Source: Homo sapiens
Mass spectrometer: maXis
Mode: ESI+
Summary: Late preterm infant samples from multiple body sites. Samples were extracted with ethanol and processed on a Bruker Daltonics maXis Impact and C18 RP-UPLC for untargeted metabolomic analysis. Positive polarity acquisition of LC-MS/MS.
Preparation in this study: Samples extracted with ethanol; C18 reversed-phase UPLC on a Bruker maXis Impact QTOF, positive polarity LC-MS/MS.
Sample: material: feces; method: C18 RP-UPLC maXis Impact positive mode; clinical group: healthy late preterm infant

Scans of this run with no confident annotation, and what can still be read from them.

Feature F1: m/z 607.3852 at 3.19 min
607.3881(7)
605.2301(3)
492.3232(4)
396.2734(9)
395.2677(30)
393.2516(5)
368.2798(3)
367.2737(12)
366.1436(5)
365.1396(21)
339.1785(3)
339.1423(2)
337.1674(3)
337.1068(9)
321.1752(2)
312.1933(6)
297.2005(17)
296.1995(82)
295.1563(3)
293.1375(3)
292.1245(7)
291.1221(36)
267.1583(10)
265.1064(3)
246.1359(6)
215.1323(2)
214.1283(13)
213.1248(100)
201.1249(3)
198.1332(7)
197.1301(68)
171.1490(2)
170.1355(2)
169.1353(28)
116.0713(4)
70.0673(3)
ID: Tentatively CC(C)C(NC(=O)C1CCCN1)C(=O)NC(C(=O)NC(C(=O)N1CCCC1C(=O)N1CCCC1C(=O)O)C(C)C)C(C)C or a related isomer (C30H50N6O7, [M+H]+). Confidence 0.62.
Peaks: 607.3881 C30H51N6O7+ precursor; 492.3232 C25H42N5O5+ (loss of C5H9NO2); 365.1396 C17H21N2O7+; 337.1068 C15H17N2O7+; 312.1933 C15H26N3O4+; 213.1248 C10H17N2O3+; 197.1301 C10H17N2O2+; 169.1353 C9H17N2O+; 116.0713 C5H10NO2+
Chance of each structure for C30H50N6O7 [M+H]+: CC(C)C(NC(=O)C1CCCN1)C(=O)NC(C(=O)NC(C(=O)N1CCCC1C(=O)N1CCCC1C(=O)O)C(C)C)C(C)C 0.62; CC(C)C(N)C(=O)N1CCCC1C(=O)NC(C(=O)NC(C(=O)N1CCCC1C(=O)N1CCCC1C(=O)O)C(C)C)C(C)C (in silico) 0.04; something else 0.34

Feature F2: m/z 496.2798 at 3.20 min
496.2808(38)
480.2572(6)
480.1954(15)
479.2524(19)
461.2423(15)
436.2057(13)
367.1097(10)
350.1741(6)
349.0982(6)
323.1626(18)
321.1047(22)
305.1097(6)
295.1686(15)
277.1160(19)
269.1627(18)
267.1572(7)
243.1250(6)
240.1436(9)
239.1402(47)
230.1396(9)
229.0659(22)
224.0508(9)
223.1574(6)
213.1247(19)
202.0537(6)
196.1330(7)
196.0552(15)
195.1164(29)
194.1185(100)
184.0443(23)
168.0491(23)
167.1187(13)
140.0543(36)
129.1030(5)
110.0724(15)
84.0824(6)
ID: Mass differences fit NH3 to 479.2524, H2O + NH3 to 461.2423. Low-mass fragments fit 84.0824 C5H10N+.

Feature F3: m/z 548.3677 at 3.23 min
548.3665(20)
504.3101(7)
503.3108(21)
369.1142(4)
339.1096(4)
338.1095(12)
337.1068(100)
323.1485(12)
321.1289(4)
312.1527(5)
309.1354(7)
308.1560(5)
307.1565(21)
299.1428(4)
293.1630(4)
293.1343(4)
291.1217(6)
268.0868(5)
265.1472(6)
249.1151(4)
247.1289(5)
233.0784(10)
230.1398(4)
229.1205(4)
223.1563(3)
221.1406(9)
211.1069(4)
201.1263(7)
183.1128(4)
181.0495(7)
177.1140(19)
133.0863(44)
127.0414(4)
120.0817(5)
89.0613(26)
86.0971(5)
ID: Tentative composition C24H54NO12+. This scan alone may not settle the call. Much of the strong signal is not assigned to this ion.

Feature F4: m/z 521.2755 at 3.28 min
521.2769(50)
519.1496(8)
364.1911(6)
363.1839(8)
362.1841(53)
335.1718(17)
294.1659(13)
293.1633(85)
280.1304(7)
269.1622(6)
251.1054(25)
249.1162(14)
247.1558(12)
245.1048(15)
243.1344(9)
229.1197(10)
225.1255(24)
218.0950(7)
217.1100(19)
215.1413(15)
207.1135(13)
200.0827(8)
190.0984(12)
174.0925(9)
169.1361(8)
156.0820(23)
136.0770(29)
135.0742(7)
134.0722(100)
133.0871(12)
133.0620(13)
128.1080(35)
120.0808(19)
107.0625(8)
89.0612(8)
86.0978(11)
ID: Low-mass fragments fit 89.0612 C4H9O2+, 86.0978 C5H12N+. Formula candidates: C23H41N2O11+, score 0.16.

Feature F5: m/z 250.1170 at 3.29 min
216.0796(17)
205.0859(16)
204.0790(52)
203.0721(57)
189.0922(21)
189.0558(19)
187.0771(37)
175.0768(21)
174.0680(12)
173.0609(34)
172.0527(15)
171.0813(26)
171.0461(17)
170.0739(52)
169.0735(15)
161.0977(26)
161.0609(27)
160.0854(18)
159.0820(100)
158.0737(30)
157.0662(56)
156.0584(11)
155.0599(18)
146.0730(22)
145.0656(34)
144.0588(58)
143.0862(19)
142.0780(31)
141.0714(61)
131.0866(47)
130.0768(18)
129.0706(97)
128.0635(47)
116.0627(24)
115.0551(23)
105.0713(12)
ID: The ion is C14H17O4+. The selected precursor is its M+1 isotope peak. Confidence 0.96.

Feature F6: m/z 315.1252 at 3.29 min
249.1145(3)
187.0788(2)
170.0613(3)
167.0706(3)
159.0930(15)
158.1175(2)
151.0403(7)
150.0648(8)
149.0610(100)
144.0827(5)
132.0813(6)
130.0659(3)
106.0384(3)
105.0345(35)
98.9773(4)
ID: [M+H]+ of C18H18O5; best candidate, uncertain: Diethylene glycol dibenzoate, O=C(OCCOCCOC(=O)c1ccccc1)c1ccccc1. Confidence 0.54.
Peaks: 151.0403 C8H7O3+ (loss of C10H12O2); 149.0610 C9H9O2+ (loss of C9H10O3); 105.0345 C7H5O+
Chance of each structure for C18H18O5 [M+H]+: Diethylene glycol dibenzoate, O=C(OCCOCCOC(=O)c1ccccc1)c1ccccc1 0.54; something else 0.46

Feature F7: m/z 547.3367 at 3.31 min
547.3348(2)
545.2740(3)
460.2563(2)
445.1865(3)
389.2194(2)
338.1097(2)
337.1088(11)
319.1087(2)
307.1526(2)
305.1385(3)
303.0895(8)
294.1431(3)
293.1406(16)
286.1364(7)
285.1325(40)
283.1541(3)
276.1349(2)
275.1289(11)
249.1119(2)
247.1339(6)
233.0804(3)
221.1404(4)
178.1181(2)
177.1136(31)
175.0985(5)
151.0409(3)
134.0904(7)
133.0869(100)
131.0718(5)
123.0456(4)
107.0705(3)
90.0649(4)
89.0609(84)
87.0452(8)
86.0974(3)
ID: [M+H]+ of C24H50O13, probably dodecaethylene glycol, OCCOCCOCCOCCOCCOCCOCCOCCOCCOCCOCCOCCO. Class: Organooxygen compounds. Confidence 0.75.
Peaks: 547.3348 C24H51O13+ precursor; 293.1406 C16H21O5+; 285.1325 C14H21O6+; 275.1289 C16H19O4+; 247.1339 C15H19O3+; 221.1404 C10H21O5+ (piece *CCOCCOCCOCCOCCO); 177.1136 C8H17O4+ (piece *CCOCCOCCOCCO); 175.0985 C8H15O4+; 133.0869 C6H13O3+ (piece *CCOCCOCCO); 131.0718 C6H11O3+; 123.0456 C7H7O2+; 89.0609 C4H9O2+ (piece *CCOCCO); 87.0452 C4H7O2+
Chance of each structure for C24H50O13 [M+H]+: dodecaethylene glycol, OCCOCCOCCOCCOCCOCCOCCOCCOCCOCCOCCOCCO 0.75; something else 0.25

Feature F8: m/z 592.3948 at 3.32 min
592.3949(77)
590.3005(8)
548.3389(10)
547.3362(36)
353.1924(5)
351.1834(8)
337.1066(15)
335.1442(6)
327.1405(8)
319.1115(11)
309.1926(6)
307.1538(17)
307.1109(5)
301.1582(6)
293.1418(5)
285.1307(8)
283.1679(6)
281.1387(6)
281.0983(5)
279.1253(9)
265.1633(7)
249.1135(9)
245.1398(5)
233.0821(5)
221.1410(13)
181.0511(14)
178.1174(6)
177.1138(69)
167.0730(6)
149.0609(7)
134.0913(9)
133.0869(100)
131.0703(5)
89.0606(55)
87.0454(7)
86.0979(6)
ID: Tentatively OCCOCCOCCOCCOCCOCCCCOCCOCCOCCOCCOCCOCCO or a related isomer (C26H54O13, [M+NH4]+). Class: Organooxygen compounds. Confidence 0.51.
Peaks: 592.3949 C26H58NO13+ precursor; 547.3362 C24H51O13+ (loss of C2H7N); 309.1926 C14H29O7+; 307.1538 C17H23O5+; 301.1582 C22H21O+; 293.1418 C16H21O5+; 283.1679 C19H23O2+; 281.1387 C15H21O5+; 279.1253 C15H19O5+; 265.1633 C12H25O6+; 249.1135 C14H17O4+; 245.1398 C12H21O5+; 233.0821 C13H13O4+; 221.1410 C10H21O5+; 181.0511 C9H9O4+; 177.1138 C8H17O4+; 149.0609 C9H9O2+; 133.0869 C6H13O3+; 131.0703 C6H11O3+; 89.0606 C4H9O2+; 87.0454 C4H7O2+
Chance of each structure for C26H54O13 [M+NH4]+: CCOCCOCCOCCOCCOCCOCCOCCOCCOCCOCCOCCOCCO 0.30; OCCOCCOCCOCCOCCOCCCCOCCOCCOCCOCCOCCOCCO 0.13; something else 0.57

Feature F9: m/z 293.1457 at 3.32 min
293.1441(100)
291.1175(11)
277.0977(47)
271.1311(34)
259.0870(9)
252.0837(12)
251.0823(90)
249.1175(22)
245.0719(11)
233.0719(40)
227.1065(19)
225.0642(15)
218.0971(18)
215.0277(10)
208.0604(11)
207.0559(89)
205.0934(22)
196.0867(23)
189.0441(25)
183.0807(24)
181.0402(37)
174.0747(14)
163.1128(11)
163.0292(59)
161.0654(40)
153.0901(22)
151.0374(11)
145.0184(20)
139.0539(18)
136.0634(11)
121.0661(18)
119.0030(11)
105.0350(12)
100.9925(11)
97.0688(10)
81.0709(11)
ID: Probably not a sample metabolite as such: calcium adduct ion, CaC15H25O3+. Confidence 0.55.

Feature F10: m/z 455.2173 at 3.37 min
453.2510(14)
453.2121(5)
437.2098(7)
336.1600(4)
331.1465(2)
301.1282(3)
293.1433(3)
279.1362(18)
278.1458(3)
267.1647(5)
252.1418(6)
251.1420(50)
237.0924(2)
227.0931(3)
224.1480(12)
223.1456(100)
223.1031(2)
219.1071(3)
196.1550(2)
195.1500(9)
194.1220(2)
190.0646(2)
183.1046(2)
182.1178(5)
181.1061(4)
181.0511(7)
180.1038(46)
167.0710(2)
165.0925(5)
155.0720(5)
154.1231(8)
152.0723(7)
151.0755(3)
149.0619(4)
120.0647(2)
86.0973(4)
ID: Tentative composition C20H36N2NaO6S+. Another ion of the same compound would help confirm this. Confidence 0.57.
Peaks: 437.2098 C20H34N2NaO5S+ (loss of H2O); 267.1647 C12H27O4S+ (loss of C8H9N2NaO2); 181.0511 C9H9O4+; 180.1038 C10H14NO2+; 165.0925 C10H13O2+; 155.0720 C8H11O3+; 154.1231 C9H16NO+; 152.0723 C8H10NO2+; 149.0619 C9H9O2+; 86.0973 C5H12N+

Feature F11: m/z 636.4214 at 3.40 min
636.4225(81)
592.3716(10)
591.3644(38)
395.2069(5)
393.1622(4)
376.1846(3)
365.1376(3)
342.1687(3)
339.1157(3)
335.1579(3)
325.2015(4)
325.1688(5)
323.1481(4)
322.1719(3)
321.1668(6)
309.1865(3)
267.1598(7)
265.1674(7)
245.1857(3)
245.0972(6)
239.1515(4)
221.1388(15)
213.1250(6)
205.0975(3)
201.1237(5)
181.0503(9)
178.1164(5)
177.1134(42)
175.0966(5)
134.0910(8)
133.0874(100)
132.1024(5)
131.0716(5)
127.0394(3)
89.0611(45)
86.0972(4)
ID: Ion C28H62NO14+, likely [M+NH4]+ of C28H58O14; structure open. Confidence 0.72.
Peaks: 636.4225 C28H62NO14+ precursor; 591.3644 C26H55O14+ (loss of C2H7N); 393.1622 C13H29O13+; 267.1598 C15H23O4+; 265.1674 C12H25O6+; 245.0972 C18H13O+; 221.1388 C10H21O5+; 181.0503 C9H9O4+; 177.1134 C8H17O4+; 175.0966 C8H15O4+; 133.0874 C6H13O3+; 131.0716 C6H11O3+; 89.0611 C4H9O2+
Chance of each structure for C28H58O14 [M+NH4]+: CCOCCOCCOCCOCCOCCOCCOCCOCCOCCOCCOCCOCCOCCO 0.44; something else 0.56

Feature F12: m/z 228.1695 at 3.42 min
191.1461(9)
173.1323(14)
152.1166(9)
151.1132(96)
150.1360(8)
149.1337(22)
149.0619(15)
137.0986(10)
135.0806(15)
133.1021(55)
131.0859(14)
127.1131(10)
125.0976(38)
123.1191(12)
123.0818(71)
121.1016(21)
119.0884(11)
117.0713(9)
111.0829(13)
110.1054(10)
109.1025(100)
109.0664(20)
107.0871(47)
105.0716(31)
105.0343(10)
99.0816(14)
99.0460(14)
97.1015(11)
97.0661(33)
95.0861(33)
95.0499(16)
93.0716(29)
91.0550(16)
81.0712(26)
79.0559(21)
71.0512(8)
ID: Ion C13H23O3+, likely [M+H]+ of C13H22O3; structure open. The selected precursor is its M+1 isotope peak. Confidence 0.74.

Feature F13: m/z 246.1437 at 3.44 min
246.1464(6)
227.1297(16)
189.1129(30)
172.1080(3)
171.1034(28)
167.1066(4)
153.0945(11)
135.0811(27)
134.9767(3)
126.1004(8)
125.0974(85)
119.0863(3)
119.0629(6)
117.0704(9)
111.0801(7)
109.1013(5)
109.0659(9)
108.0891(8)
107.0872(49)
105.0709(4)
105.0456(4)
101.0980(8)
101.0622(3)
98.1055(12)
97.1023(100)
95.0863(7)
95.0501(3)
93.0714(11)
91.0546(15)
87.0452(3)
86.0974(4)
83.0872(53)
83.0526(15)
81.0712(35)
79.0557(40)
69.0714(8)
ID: Tentative composition C12H21O5+. The selected precursor is its M+1 isotope peak. Confidence 0.50.

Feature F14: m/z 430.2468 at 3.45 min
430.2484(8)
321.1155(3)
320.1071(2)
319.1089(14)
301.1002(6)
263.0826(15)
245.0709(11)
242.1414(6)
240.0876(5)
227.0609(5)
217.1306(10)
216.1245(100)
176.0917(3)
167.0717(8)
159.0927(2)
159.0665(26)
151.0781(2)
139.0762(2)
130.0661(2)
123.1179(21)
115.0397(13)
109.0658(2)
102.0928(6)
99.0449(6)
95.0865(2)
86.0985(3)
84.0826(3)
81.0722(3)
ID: [M+H]+ of C21H35NO8, probably COC(=O)CCC(=O)OCCN1C(C)(C)CC(OC(=O)CCC(=O)OC)CC1(C)C. Confidence 0.75.
Peaks: 430.2484 C21H36NO8+ precursor; 242.1414 C12H20NO4+ (loss of C9H16O4); 240.0876 C11H14NO5+ (loss of C10H22O3); 216.1245 C10H18NO4+; 167.0717 C9H11O3+; 159.0665 C7H11O4+ (piece *CCOC(=O)CCC(=O)OC); 123.1179 C9H15+; 115.0397 C5H7O3+ (piece *C(=O)CCC(=O)OC); 102.0928 C5H12NO+; 99.0449 C5H7O2+
Chance of each structure for C21H35NO8 [M+H]+: COC(=O)CCC(=O)OCCN1C(C)(C)CC(OC(=O)CCC(=O)OC)CC1(C)C 0.75; something else 0.25

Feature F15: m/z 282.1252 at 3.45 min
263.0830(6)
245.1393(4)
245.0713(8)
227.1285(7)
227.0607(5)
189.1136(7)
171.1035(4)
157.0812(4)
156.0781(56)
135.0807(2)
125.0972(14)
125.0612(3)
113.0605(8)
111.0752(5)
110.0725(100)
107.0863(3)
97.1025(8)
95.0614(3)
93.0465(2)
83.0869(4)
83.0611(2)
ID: Formula candidates: C16H16N3O2+, score 0.70. Top candidate: [M+H]+ of C16H15N3O2. Under C16H16N3O2+: assigned ions: 156.0781 C6H10N3O2+, 113.0605 C6H9O2+, 110.0725 C5H8N3+, 83.0869 C6H11+.
